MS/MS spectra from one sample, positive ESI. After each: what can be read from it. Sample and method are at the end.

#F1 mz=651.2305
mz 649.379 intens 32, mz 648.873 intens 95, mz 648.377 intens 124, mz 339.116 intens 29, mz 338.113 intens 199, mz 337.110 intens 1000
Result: Formula candidates: C31H39O15+, score 0.33. RT = 4.1 min

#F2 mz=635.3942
mz 365.140 intens 109, mz 337.107 intens 180, mz 323.148 intens 193, mz 321.135 intens 267 C17H21O6+, mz 291.123 intens 92 C16H19O5+, mz 177.114 intens 391 C8H17O4+ (*CCOCCOCCOCCO), mz 134.090 intens 80, mz 133.088 intens 1000 C6H13O3+ (*CCOCCOCCO), mz 89.062 intens 583 C4H9O2+ (*CCOCCO), mz 87.047 intens 102
Result: Likely HO-PEG14-OH, OCCOCCOCCOCCOCCOCCOCCOCCOCCOCCOCCOCCOCCOCCO (C28H58O15, [M+H]+). Class: Organooxygen compounds. RT = 3.5 min.
Candidates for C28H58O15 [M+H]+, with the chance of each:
HO-PEG14-OH, OCCOCCOCCOCCOCCOCCOCCOCCOCCOCCOCCOCCOCCOCCO (79%)
other (21%)

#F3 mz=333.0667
mz 333.068 intens 35 C12H14N4NaO4S+ precursor, mz 331.211 intens 26, mz 285.068 intens 21, mz 215.025 intens 73, mz 197.015 intens 41, mz 179.004 intens 24, mz 150.065 intens 122, mz 149.062 intens 1000 C9H9O2+ loss of C3H5N4NaO2S, mz 106.040 intens 31, mz 105.036 intens 295
Result: [M+Na]+ of C12H14N4O4S; best candidate, uncertain: Sulfadimethoxine, COc1cc(NS(=O)(=O)c2ccc(N)cc2)nc(OC)n1. Class: Benzene and substituted derivatives. This ion alone may not settle the call. RT = 3.9 min

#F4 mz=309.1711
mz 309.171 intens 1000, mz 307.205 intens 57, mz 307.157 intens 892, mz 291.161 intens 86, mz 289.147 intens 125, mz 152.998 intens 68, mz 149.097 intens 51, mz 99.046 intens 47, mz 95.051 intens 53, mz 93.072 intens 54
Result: Best ion formula, uncertain: C15H26NaO5+. A better scan would help confirm this. RT = 3.6 min

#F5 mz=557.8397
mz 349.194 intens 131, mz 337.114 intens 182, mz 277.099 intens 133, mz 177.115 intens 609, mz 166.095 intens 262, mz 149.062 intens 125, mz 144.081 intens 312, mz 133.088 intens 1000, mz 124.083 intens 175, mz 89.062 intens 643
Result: Fragments with one fitting formula: 89.062 C4H9O2+. RT = 4.0 min

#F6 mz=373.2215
mz 211.173 intens 665 C13H23O2+ loss of C6H10O5, mz 193.161 intens 833 C13H21O+ loss of C6H12O6, mz 175.151 intens 511 C13H19+ loss of C6H14O7, mz 151.151 intens 319 C11H19+, mz 149.134 intens 240 C11H17+, mz 149.062 intens 350 C9H9O2+, mz 137.098 intens 346 C9H13O+, mz 135.119 intens 1000 C10H15+, mz 109.103 intens 856 C8H13+, mz 89.062 intens 340 C4H9O2+
Result: Likely formula C19H32O7 ([M+H]+, ion C19H33O7+). Class: Fatty Acyls. RT = 3.6 min.
Candidates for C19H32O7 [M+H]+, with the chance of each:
CC1=CC(=O)CC(C)(C)C1CCC(C)OC1OC(CO)C(O)C(O)C1O (12%)
other (88%)

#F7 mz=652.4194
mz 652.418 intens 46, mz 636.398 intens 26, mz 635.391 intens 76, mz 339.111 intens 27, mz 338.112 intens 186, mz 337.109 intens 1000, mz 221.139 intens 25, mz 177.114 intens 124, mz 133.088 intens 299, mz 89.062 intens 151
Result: Best ion formula, uncertain: C28H62NO15+. RT = 3.5 min

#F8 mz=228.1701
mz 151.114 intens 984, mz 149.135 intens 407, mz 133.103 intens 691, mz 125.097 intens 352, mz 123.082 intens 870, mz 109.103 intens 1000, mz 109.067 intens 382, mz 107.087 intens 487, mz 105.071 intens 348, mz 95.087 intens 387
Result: Likely formula C13H22O3 ([M+H]+, ion C13H23O3+). The selected precursor is its M+1 isotope peak. RT = 3.4 min

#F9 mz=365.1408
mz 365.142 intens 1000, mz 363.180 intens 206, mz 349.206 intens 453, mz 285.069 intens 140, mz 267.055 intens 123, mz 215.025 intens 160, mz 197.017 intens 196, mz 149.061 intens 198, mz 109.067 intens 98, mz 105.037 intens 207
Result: Best ion formula, uncertain: C20H22NaO5+. A better scan would help confirm this. RT = 3.8 min

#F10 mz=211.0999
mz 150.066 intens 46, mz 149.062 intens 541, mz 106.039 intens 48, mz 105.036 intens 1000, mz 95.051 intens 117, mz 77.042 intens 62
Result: Formula candidates: C8H19O4S+, score 0.37. RT = 4.2 min

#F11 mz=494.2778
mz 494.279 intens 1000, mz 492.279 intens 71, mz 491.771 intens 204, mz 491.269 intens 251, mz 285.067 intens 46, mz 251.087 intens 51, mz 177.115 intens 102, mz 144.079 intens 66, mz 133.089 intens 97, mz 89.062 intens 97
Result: Best ion formula, uncertain: C24H41NNaO8+. This ion alone may not settle the call. RT = 3.9 min

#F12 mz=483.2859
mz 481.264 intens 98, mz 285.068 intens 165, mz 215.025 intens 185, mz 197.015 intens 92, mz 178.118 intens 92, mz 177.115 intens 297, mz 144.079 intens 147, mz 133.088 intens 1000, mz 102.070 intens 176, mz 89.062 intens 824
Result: Unassigned. RT = 3.9 min

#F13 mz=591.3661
mz 351.181 intens 207, mz 337.106 intens 215, mz 301.137 intens 110, mz 281.141 intens 108 C15H21O5+, mz 275.131 intens 104 C16H19O4+, mz 275.091 intens 238 C15H15O5+, mz 267.159 intens 603 C15H23O4+, mz 177.115 intens 304 C8H17O4+, mz 133.089 intens 1000, mz 89.062 intens 719 C4H9O2+
Result: Ion formula C26H55O14+; adduct and structure open. A better scan would help confirm this. RT = 3.4 min

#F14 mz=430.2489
mz 430.248 intens 91 C21H36NO8+ precursor, mz 301.135 intens 68, mz 242.141 intens 65 C12H20NO4+ loss of C9H16O4, mz 217.129 intens 124, mz 216.126 intens 1000 C10H18NO4+, mz 159.067 intens 323 C7H11O4+ (*CCOC(=O)CCC(=O)OC), mz 123.119 intens 159 C9H15+, mz 115.040 intens 115 C5H7O3+ (*C(=O)CCC(=O)OC), mz 102.093 intens 72 C5H12NO+, mz 99.047 intens 52
Result: Likely COC(=O)CCC(=O)OCCN1C(C)(C)CC(OC(=O)CCC(=O)OC)CC1(C)C (C21H35NO8, [M+H]+). RT = 3.4 min.
Candidates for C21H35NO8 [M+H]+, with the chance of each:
COC(=O)CCC(=O)OCCN1C(C)(C)CC(OC(=O)CCC(=O)OC)CC1(C)C (78%)
other (22%)

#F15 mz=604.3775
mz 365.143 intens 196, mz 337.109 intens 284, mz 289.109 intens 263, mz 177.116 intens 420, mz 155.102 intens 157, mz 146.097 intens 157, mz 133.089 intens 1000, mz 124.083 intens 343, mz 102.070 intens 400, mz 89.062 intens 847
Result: Fragments with one fitting formula: 89.062 C4H9O2+. RT = 4.1 min

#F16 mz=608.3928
mz 608.389 intens 47 C26H58NO14+ precursor, mz 591.365 intens 85 C26H55O14+ loss of NH3, mz 365.142 intens 164, mz 268.163 intens 116, mz 267.159 intens 1000 C15H23O4+, mz 221.141 intens 45 C10H21O5+ (*CCOCCOCCOCCOCCO), mz 177.114 intens 186 C8H17O4+ (*CCOCCOCCOCCO), mz 134.092 intens 46, mz 133.088 intens 535 C6H13O3+ (*CCOCCOCCO), mz 89.061 intens 249 C4H9O2+ (*CCOCCO)
Result: Likely HO-PEG13-OH, OCCOCCOCCOCCOCCOCCOCCOCCOCCOCCOCCOCCOCCO (C26H54O14, [M+NH4]+). A better scan would help confirm this. RT = 3.4 min.
Candidates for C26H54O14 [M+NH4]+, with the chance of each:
HO-PEG13-OH, OCCOCCOCCOCCOCCOCCOCCOCCOCCOCCOCCOCCOCCO (75%)
other (25%)

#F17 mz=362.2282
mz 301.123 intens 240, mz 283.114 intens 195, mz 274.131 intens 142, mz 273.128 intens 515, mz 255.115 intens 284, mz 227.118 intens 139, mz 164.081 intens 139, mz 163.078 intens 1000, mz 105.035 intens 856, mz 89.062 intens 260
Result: Fragments with one fitting formula: 89.062 C4H9O2+. RT = 3.6 min

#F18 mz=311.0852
mz 311.085 intens 185 C12H15N4O4S+ precursor, mz 245.107 intens 119 C12H13N4O2+ loss of H2O2S, mz 218.026 intens 74, mz 173.061 intens 78, mz 156.079 intens 1000, mz 156.014 intens 409 C6H6NO2S+ loss of C6H9N3O2, mz 155.071 intens 85 C8H11O3+ loss of C4H4N4OS, mz 154.063 intens 106, mz 108.046 intens 392, mz 92.052 intens 227
Result: [M+H]+ of C12H14N4O4S; a weak lead is Sulfadimethoxine, COc1cc(NS(=O)(=O)c2ccc(N)cc2)nc(OC)n1 or something close to it. A better scan would help confirm this. RT = 3.9 min.
Candidates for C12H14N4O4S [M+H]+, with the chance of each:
Sulfadimethoxine, COc1cc(NS(=O)(=O)c2ccc(N)cc2)nc(OC)n1 (24%)
Sulfadoxine, COc1ncnc(NS(=O)(=O)c2ccc(N)cc2)c1OC (7%)
sulphamoprine, COc1cc(OC)nc(NS(=O)(=O)c2ccc(N)cc2)n1 (3%)
other (66%)

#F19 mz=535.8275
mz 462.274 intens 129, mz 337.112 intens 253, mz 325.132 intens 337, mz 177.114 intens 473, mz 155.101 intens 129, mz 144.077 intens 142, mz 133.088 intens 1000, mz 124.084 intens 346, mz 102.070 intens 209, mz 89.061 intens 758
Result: Fragments with one fitting formula: 89.061 C4H9O2+. RT = 4.0 min

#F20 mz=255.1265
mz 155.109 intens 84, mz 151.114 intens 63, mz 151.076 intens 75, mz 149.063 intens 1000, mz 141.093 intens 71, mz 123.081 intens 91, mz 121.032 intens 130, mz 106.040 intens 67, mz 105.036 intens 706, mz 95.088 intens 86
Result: Formula candidates: C10H23O5S+, score 0.10. Fragments with one fitting formula: 151.114 C10H15O+. RT = 3.9 min

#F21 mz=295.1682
mz 295.168 intens 222 C15H23N2O4+ precursor, mz 293.147 intens 188, mz 277.100 intens 85, mz 251.083 intens 100, mz 233.072 intens 69, mz 207.056 intens 124, mz 161.068 intens 81, mz 140.056 intens 71, mz 139.052 intens 1000 C6H7N2O2+ loss of C9H16O2, mz 121.041 intens 188 C6H5N2O+ loss of C9H18O3
Result: Likely formula C15H22N2O4 ([M+H]+, ion C15H23N2O4+). A better scan would help confirm this. RT = 3.3 min

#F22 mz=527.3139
mz 305.142 intens 93, mz 221.147 intens 96, mz 177.114 intens 354 C8H17O4+, mz 146.098 intens 87, mz 144.080 intens 230, mz 133.088 intens 1000 C6H13O3+, mz 126.025 intens 123, mz 124.084 intens 153, mz 102.069 intens 125, mz 89.062 intens 766 C4H9O2+
Result: Best ion formula, uncertain: C24H47O12+. A better scan would help confirm this. RT = 4.0 min

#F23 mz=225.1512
mz 208.144 intens 199, mz 207.141 intens 1000 C13H19O2+ loss of H2O, mz 189.130 intens 154 C13H17O+ loss of 2 H2O, mz 150.105 intens 220, mz 149.097 intens 390 C10H13O+ loss of C3H8O2, mz 135.082 intens 216 C9H11O+ loss of C4H10O2, mz 123.082 intens 236 C8H11O+ loss of C5H10O2, mz 121.066 intens 191 C8H9O+ loss of C5H12O2, mz 119.088 intens 145, mz 99.046 intens 307 C5H7O2+ loss of C8H14O
Result: Likely formula C13H20O3 ([M+H]+, ion C13H21O3+). A better scan would help confirm this. RT = 3.6 min

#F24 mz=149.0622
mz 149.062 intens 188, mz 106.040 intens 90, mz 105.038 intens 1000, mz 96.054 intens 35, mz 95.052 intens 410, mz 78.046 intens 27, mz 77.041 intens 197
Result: Formula candidates: C6H13O2S+, score 0.26. RT = 4.0 min

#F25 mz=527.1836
mz 343.107 intens 24, mz 325.096 intens 61 C15H17O8+, mz 199.063 intens 56 C9H11O5+, mz 186.085 intens 25, mz 185.083 intens 214 C9H13O4+, mz 182.055 intens 100, mz 181.052 intens 1000 C9H9O4+, mz 155.072 intens 34, mz 153.057 intens 97, mz 140.048 intens 20
Result: [M+H]+ of C24H30O13; a weak lead is COc1cc(C(=O)OCC2OC(Oc3cc(OC)c(OC)c(OC)c3)C(O)C(O)C2O)cc(OC)c1O or something close to it. A better scan would help confirm this. RT = 3.8 min.
Candidates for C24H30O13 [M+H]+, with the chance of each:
COc1cc(C(=O)OCC2OC(Oc3cc(OC)c(OC)c(OC)c3)C(O)C(O)C2O)cc(OC)c1O (10%)
COc1cc(OC)c(OC2OC(COC(=O)c3cc(OC)c(O)c(OC)c3)C(O)C(O)C2O)c(OC)c1 (in silico) (3%)
other (87%)

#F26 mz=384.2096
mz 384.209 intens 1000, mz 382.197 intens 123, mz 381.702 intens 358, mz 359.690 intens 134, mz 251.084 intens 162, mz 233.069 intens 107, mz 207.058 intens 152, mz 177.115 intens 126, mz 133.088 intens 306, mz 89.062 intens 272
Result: Fragments with one fitting formula: 89.062 C4H9O2+. RT = 3.6 min

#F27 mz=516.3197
mz 513.286 intens 227, mz 305.142 intens 427, mz 211.172 intens 332 C13H23O2+, mz 193.162 intens 319 C13H21O+, mz 177.115 intens 213, mz 135.119 intens 271 C10H15+, mz 133.089 intens 1000, mz 109.103 intens 210 C8H13+, mz 102.070 intens 243, mz 89.063 intens 504
Result: Best ion formula, uncertain: C26H46NO9+. A better scan would help confirm this. RT = 3.9 min

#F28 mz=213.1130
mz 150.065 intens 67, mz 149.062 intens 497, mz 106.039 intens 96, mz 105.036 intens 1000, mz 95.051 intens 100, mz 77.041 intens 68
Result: Best ion formula, uncertain: C11H17O4+. A better scan would help confirm this. Much of the strong signal is not assigned to this ion. RT = 3.7 min

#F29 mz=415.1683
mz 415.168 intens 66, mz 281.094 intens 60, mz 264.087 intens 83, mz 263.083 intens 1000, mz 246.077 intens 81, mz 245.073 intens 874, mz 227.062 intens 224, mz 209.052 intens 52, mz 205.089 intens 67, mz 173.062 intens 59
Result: Formula candidates: C22H27N2O4S+, score 0.39. RT = 3.5 min

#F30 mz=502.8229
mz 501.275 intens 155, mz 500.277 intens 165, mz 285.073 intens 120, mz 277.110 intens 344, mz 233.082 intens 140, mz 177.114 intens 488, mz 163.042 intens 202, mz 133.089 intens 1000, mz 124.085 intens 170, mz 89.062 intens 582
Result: Fragments with one fitting formula: 89.062 C4H9O2+. RT = 3.9 min

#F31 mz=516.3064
mz 480.285 intens 352 C26H42NO5S+ loss of 2 H2O, mz 462.274 intens 460 C26H40NO4S+ loss of 3 H2O, mz 355.268 intens 444, mz 338.260 intens 149, mz 337.258 intens 434, mz 319.246 intens 164, mz 199.150 intens 134 C15H19+, mz 161.134 intens 170 C12H17+, mz 159.119 intens 200 C12H15+, mz 126.024 intens 1000 C2H8NO3S+
Result: Likely taurohyocholic acid, CC(CCC(=O)NCCS(=O)(=O)O)C1CCC2C3C(O)C(O)C4CC(O)CCC4(C)C3CCC12C (C26H45NO7S, [M+H]+). Class: Steroids and steroid derivatives. RT = 4.2 min.
Candidates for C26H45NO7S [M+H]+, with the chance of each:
taurohyocholic acid, CC(CCC(=O)NCCS(=O)(=O)O)C1CCC2C3C(O)C(O)C4CC(O)CCC4(C)C3CCC12C (74%)
other (26%)

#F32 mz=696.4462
mz 696.447 intens 130 C30H66NO16+ precursor, mz 680.426 intens 71, mz 679.420 intens 204 C30H63O16+ loss of NH3, mz 221.140 intens 90 C10H21O5+ (*CCOCCOCCOCCOCCO), mz 177.114 intens 426 C8H17O4+ (*CCOCCOCCOCCO), mz 175.100 intens 84, mz 133.088 intens 1000 C6H13O3+ (*CCOCCOCCO), mz 131.070 intens 90 C6H11O3+, mz 89.062 intens 520 C4H9O2+ (*CCOCCO), mz 87.047 intens 94
Result: Likely HO-PEG15-OH, OCCOCCOCCOCCOCCOCCOCCOCCOCCOCCOCCOCCOCCOCCOCCO (C30H62O16, [M+NH4]+). A better scan would help confirm this. RT = 3.5 min.
Candidates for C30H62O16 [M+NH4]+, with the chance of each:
HO-PEG15-OH, OCCOCCOCCOCCOCCOCCOCCOCCOCCOCCOCCOCCOCCOCCOCCO (72%)
other (28%)

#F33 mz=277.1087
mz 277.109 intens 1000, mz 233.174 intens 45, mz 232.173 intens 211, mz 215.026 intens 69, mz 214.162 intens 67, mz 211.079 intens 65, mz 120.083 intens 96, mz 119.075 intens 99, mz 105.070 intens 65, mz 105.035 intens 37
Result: Best ion formula, uncertain: C13H18NaO5+. A better scan would help confirm this. RT = 3.9 min

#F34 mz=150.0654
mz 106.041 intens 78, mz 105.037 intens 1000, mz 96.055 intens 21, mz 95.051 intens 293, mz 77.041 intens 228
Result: Best ion formula, uncertain: C7H8N3O+. A better scan would help confirm this. Much of the strong signal is not assigned to this ion. RT = 3.7 min

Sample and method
Organism: Homo sapiens
Instrument: maXis
Preparation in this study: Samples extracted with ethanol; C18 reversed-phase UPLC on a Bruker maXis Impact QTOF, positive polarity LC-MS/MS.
Clinical group: healthy late preterm infant
Method: C18 RP-UPLC maXis Impact positive mode
Material: feces
Tags: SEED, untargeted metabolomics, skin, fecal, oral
